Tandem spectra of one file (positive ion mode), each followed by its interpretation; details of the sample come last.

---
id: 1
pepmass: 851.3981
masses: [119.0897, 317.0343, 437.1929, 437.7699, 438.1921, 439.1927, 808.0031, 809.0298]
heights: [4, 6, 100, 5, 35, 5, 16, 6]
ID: Tentative composition C48H60NaO12+. (p = 0.79). RT 3.8 min.
Peaks: m/z 438.1921 C31H27NaO+•

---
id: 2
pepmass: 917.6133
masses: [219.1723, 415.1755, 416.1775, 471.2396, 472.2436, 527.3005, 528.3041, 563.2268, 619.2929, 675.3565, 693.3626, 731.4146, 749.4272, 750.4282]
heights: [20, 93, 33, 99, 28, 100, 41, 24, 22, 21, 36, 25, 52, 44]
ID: [M+H]+ of C56H84O10; best candidate, uncertain: CC(C)(C)c1cc(CCC(=O)OCC(CO)(COC(=O)CCc2cc(C(C)(C)C)c(O)c(C(C)(C)C)c2)COC(=O)CCc2cc(C(C)(C)C)c(O)c(C(C)(C)C)c2)cc(C(C)(C)C)c1O. (p = 0.65). RT 10.1 min.
Possible structures for C56H84O10 [M+H]+ (probability): CC(C)(C)c1cc(CCC(=O)OCC(CO)(COC(=O)CCc2cc(C(C)(C)C)c(O)c(C(C)(C)C)c2)COC(=O)CCc2cc(C(C)(C)C)c(O)c(C(C)(C)C)c2)cc(C(C)(C)C)c1O 65% | not listed 35%
Peaks: m/z 415.1755 C23H27O7+ | m/z 527.3005 C31H43O7+ | m/z 563.2268 C32H35O9+ | m/z 693.3626 C40H53O10+ | m/z 731.4146 C44H59O9+ | m/z 749.4272 C44H61O10+ | m/z 750.4282 C44H62O10+•

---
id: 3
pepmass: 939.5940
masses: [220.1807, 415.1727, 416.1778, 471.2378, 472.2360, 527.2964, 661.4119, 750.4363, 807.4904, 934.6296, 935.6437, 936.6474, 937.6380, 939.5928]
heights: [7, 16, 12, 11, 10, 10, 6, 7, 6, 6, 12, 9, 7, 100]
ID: [M+Na]+ of C56H84O10; a weak lead is CC(C)(C)c1cc(CCC(=O)OCC(CO)(COC(=O)CCc2cc(C(C)(C)C)c(O)c(C(C)(C)C)c2)COC(=O)CCc2cc(C(C)(C)C)c(O)c(C(C)(C)C)c2)cc(C(C)(C)C)c1O or something close to it. A better scan would help confirm this. (p = 0.51). RT 10.1 min.
Possible structures for C56H84O10 [M+Na]+ (probability): CC(C)(C)c1cc(CCC(=O)OCC(CO)(COC(=O)CCc2cc(C(C)(C)C)c(O)c(C(C)(C)C)c2)COC(=O)CCc2cc(C(C)(C)C)c(O)c(C(C)(C)C)c2)cc(C(C)(C)C)c1O 31% | COCC(COC(=O)CCc1cc(C(C)C)c(O)c(C(C)(C)C)c1)(COC(=O)CCc1cc(C(C)(C)C)c(O)c(C(C)(C)C)c1)COC(=O)CCc1cc(C(C)(C)C)c(O)c(C(C)(C)C)c1 5% | not listed 64%
Peaks: m/z 220.1807 C15H24O+• | m/z 471.2378 C27H35O7+ | m/z 939.5928 precursor

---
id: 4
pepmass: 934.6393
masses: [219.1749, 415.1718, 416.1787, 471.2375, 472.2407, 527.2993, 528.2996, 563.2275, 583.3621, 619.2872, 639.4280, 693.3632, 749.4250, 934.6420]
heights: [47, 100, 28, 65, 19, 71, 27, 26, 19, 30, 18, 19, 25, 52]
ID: [M+NH4]+ of C56H84O10; a weak lead is CC(C)(C)c1cc(CCC(=O)OCC(CO)(COC(=O)CCc2cc(C(C)(C)C)c(O)c(C(C)(C)C)c2)COC(=O)CCc2cc(C(C)(C)C)c(O)c(C(C)(C)C)c2)cc(C(C)(C)C)c1O or something close to it. Another ion of the same compound would help confirm this. (p = 0.51). RT 10.1 min.
Peaks: m/z 415.1718 C23H27O7+ | m/z 471.2375 C27H35O7+ | m/z 527.2993 C31H43O7+ | m/z 583.3621 C35H51O7+ | m/z 639.4280 C42H57NO4+• | m/z 693.3632 C40H53O10+ | m/z 749.4250 C44H61O10+ | m/z 934.6420 precursor

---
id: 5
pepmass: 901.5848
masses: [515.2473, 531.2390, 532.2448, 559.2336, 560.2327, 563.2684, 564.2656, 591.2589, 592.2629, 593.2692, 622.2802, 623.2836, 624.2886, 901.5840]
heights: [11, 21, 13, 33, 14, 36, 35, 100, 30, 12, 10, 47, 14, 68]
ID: Tentative composition C56H77N4O6+. A better scan would help confirm this. (p = 0.72). RT 10.9 min.
Possible structures for C56H76N4O6 [M+H]+ (probability): C=CC1=C(C)C2=NC1=CC1=NC(=CC3=C(C)C4=C(O)C(OC)(C(=O)OC)C(=C5NC(=C2)C(C)C5CCC(=O)OCC=C(C)CCCC(C)CCCC(C)CCCC(C)C)C4=N3)C(CC)=C1C 12% | not listed 88%
Peaks: m/z 531.2390 C33H31N4O3+ | m/z 559.2336 C34H31N4O4+ | m/z 591.2589 C35H35N4O5+ | m/z 623.2836 C36H39N4O6+ | m/z 901.5840 precursor

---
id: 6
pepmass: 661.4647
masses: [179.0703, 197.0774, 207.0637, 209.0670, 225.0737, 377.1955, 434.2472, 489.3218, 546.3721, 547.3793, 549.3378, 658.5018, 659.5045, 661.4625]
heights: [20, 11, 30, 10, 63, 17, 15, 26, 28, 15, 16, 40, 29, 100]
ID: Tentative composition C37H66NaO8+. Another ion of the same compound would help confirm this. RT 11.0 min.

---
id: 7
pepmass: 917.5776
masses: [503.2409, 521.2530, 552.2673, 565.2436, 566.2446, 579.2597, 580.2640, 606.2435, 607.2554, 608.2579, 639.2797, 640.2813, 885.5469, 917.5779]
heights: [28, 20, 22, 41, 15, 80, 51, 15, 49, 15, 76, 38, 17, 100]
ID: Precursor loses CH4O to 885.5469. RT 11.1 min.

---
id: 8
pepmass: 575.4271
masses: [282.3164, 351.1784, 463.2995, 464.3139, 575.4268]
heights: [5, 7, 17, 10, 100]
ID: Tentative composition C33H60NaO6+. (p = 0.88). RT 11.1 min.
Possible structures for C33H60O6 [M+Na]+ (probability): CC(C)CC(C)(C)COC(=O)C1CCC(C(=O)OCC(C)(C)CC(C)C)C(C(=O)OCC(C)(C)CC(C)C)C1 7% | tris(6-methylheptyl) cyclohexane-1,2,4-tricarboxylate, CC(C)CCCCCOC(=O)C1CCC(C(=O)OCCCCCC(C)C)C(C(=O)OCCCCCC(C)C)C1 5% | tris(6-methylheptyl) cyclohexane-1,3,5-tricarboxylate, CC(C)CCCCCOC(=O)C1CC(C(=O)OCCCCCC(C)C)CC(C(=O)OCCCCCC(C)C)C1 3% | not listed 85%
Peaks: m/z 351.1784 C17H28NaO6+ | m/z 463.2995 C25H44NaO6+ | m/z 575.4268 precursor

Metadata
Organism listed for the study: Alcyonacea
Mass spectrometer: maXis 4G
Preparation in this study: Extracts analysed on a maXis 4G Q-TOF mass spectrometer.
Sample: method: maXis 4G, LC-MS/MS
Data set: SIO coral
Keywords: coral
